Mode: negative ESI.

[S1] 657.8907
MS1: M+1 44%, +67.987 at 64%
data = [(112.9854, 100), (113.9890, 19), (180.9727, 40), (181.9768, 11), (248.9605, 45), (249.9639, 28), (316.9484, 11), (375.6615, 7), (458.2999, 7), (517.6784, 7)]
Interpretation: Likely inorganic or metal-containing ion. Elutes at 1032 s. Collision energy 30.

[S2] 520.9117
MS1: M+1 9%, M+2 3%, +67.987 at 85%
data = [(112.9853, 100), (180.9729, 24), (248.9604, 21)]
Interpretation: Likely inorganic or metal-containing ion. Elutes at 1032 s. Collision energy 30.

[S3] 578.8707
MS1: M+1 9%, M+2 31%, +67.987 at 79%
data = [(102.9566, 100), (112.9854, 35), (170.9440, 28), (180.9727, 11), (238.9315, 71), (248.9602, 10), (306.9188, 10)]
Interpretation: Likely inorganic or metal-containing ion. Elutes at 1033 s. Collision energy 30.

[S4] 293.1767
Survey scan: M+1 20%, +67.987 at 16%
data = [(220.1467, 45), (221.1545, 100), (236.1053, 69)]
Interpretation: Tentative formulas, best first: C17H25O4- 0.77. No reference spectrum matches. Elutes at 1033 s. Collision energy 30.

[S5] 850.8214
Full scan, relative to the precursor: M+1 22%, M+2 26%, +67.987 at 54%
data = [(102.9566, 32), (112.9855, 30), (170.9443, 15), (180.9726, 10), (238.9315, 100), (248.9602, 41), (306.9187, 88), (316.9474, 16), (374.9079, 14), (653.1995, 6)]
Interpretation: Probably not a sample metabolite as such: salt cluster ion, C12H12O24ClNa12-. Elutes at 1033 s. Collision energy 30.

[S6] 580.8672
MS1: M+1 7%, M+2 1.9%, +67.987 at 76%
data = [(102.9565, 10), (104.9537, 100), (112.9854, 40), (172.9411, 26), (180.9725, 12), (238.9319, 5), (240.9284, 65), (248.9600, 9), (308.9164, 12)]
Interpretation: Likely inorganic or metal-containing ion. Elutes at 1033 s. Collision energy 30.

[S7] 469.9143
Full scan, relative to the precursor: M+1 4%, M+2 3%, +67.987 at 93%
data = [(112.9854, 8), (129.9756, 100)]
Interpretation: Likely inorganic or metal-containing ion. Elutes at 1033 s. Collision energy 30.

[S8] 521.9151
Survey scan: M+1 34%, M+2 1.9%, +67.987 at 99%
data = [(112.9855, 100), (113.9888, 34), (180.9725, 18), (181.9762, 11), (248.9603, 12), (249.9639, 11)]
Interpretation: Likely inorganic or metal-containing ion. Elutes at 1033 s. Collision energy 30.

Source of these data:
Organism: Helicoverpa armigera
Mass spectrometer: Thermo Fusion Tribrid Orbitrap
Method: negative mode
Time: early response (0.5-6 h)
Material: whole larvae
Treatment: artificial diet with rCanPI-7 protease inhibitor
Medium: artificial diet
This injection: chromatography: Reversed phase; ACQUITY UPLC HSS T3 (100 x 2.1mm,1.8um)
Data set: Metabolic and Lipidomic Trade-offs in Helicoverpa armigera: Dynamics Under Plant Protease Inhibitor-Induced Stress
Repository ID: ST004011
